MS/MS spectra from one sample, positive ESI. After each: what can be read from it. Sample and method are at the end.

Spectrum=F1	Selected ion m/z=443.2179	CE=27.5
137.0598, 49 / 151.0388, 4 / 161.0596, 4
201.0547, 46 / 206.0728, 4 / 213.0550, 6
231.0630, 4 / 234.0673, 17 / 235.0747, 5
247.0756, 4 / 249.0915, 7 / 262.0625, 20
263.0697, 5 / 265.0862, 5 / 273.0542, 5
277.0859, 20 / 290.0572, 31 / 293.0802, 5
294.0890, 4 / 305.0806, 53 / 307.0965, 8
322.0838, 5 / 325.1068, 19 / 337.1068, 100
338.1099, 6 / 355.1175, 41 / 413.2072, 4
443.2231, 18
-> Tentative composition C24H31N2O6+. Some main peaks are unassigned, so the spectrum may be mixed.

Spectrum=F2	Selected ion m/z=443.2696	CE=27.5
65.0395, 4 / 69.0707, 4 <C5H9+> / 79.0550, 3
81.0705, 3 / 84.0817, 4 / 86.0971, 36 <C5H12N+>
89.0393, 17 <C7H5+> / 91.0547, 4 / 98.9848, 7
105.0703, 3 / 115.0546, 44 <C9H7+> / 128.0621, 6
129.0703, 9 <C10H9+> / 141.0161, 2 / 141.0702, 3
142.0780, 3 / 143.0493, 100 <C10H7O+> / 143.0856, 5 <C11H11+>
155.0104, 7 / 157.1014, 8 <C12H13+> / 165.0914, 2
171.1169, 4 <C13H15+> / 183.0415, 7 / 199.1119, 10 <C14H15O+>
228.1385, 8 <C15H18NO+> / 245.1649, 20 <C15H21N2O+ (C14H14O lost)> / 301.2269, 3
443.2705, 12 <precursor>
-> Tentative composition C29H35N2O2+. Estimated probability 0.57.

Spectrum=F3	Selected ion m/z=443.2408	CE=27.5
67.0548, 3 <C5H7+> / 91.0543, 3 <C7H7+> / 105.0698, 2 <C8H9+>
165.0909, 3 <C10H13O2+> / 182.7982, 2 / 257.7188, 2
271.1676, 3 <C16H24NaO2+ (C8H12O4 lost)> / 298.6909, 2 / 309.1391, 2
369.1910, 4 / 396.3845, 2 / 443.2407, 100 <precursor>
-> Tentative composition C24H36NaO6+. Estimated probability 0.51.

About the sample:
Study organism: Sagittaria trifolia
Acquired on: Q Exactive
Project: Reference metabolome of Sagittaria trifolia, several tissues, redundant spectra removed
